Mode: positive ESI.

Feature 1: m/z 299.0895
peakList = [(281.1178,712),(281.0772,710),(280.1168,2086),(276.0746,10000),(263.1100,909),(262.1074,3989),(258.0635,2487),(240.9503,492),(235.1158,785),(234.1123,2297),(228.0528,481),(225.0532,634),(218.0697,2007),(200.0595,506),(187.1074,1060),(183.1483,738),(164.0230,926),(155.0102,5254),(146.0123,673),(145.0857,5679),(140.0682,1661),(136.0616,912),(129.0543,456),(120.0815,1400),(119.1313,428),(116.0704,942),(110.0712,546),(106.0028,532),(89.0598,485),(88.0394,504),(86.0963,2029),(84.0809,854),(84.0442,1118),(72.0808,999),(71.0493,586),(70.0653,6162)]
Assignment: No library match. No formula scored well. Fragments with one fitting formula: 145.0857 C7H13O3+, 136.0616 C5H6N5+, 116.0704 C5H10NO2+, 110.0712 C5H8N3+, 88.0394 C3H6NO2+, 86.0963 C5H12N+, 84.0809 C5H10N+, 84.0442 C4H6NO+, 72.0808 C4H10N+, 71.0493 C4H7O+, 70.0653 C4H8N+. Possible markers: 86.0963 (leucine or isoleucine immonium), 70.0653 (proline immonium). Eluted at 0.6 min.

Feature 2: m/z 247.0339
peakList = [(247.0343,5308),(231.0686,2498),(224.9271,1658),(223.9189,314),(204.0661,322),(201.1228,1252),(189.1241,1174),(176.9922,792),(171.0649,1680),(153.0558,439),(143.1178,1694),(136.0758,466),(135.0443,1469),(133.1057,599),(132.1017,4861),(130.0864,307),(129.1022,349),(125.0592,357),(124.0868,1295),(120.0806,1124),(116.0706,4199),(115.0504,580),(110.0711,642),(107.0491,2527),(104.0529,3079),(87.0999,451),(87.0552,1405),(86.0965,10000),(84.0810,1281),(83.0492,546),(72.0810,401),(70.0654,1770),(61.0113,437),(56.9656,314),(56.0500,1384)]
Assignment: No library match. No formula scored well. Fragments with one fitting formula: 87.0552 C3H7N2O+, 83.0492 C5H7O+, 56.0500 C3H6N+. Eluted at 0.7 min.

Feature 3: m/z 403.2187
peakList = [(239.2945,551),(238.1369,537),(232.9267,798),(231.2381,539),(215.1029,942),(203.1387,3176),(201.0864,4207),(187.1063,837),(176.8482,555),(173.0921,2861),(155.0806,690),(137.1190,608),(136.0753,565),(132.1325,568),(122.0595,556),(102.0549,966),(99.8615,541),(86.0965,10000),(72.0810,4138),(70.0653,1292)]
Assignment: Likely formula C17H30N4O7 ([M+H]+, ion C17H31N4O7+). Estimated probability 0.88. Eluted at 0.8 min.
Assigned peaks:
- 215.1029: C9H15N2O4+
- 203.1387: C9H19N2O3+
- 201.0864: C8H13N2O4+
- 173.0921: C7H13N2O3+
- 155.0806: C7H11N2O2+
- 136.0753: C8H10NO+
- 122.0595: C7H8NO+
- 102.0549: C4H8NO2+
- 86.0965: C5H12N+
- 72.0810: C4H10N+
- 70.0653: C4H8N+

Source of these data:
Sample origin: Mus musculus
Acquired on: Q Exactive
Preparation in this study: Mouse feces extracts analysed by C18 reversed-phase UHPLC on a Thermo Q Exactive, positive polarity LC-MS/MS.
Material: feces
Medium: high-fat diet
Dataset: SEED - Fpr1
MassIVE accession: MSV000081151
